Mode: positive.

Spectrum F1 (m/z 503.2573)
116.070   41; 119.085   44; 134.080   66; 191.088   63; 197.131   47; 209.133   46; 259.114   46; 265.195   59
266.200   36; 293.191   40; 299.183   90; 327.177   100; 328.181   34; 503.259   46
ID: Small ions: 134.080 C5H12NO3+, 119.085 C9H11+, 116.070 C5H10NO2+. Formula candidates: C27H39N2O5S+, score 0.12. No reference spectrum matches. Eluted at 4.9 min.

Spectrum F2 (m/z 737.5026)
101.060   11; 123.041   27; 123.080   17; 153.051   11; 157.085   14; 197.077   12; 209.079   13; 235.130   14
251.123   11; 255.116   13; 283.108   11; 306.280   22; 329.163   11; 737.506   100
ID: Small ions: 101.060 C5H9O2+. Formula: undetermined. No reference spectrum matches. Eluted at 5.5 min.

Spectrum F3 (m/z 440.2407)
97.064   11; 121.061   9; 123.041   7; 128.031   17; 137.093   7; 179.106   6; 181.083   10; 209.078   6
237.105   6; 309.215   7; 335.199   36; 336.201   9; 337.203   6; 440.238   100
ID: Fragments: 128.031 C3H7NNaO3+, 121.061 C6H10NaO+, 97.064 C6H9O+. Ion formula probably C24H35NNaO5+. Confidence 0.53. Eluted at 4.9 min.

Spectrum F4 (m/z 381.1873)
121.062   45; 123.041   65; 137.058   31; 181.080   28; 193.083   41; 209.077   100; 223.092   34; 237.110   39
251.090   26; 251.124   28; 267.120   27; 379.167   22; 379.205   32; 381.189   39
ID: Formula candidates: C18H30NaO7+, score 0.10. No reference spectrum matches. Eluted at 9.2 min.

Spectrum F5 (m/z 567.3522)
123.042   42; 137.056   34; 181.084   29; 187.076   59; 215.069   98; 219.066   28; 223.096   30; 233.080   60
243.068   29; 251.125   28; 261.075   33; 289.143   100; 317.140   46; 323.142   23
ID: Ion formula probably C31H51O9+. Confidence 0.58. Eluted at 6.8 min.

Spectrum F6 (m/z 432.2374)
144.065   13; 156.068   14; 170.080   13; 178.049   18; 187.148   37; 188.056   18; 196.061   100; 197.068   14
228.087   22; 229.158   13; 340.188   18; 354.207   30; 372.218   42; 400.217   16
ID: Losses from the precursor: C2H4O2 to 372.218, C8H13NO5 to 229.158. Ion formula probably C24H34NO6+. Confidence 0.89. Eluted at 5.0 min.

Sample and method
Instrument: impact HD
Run type: blank
Method: LC-MS/MS, Bruker impact HD
Data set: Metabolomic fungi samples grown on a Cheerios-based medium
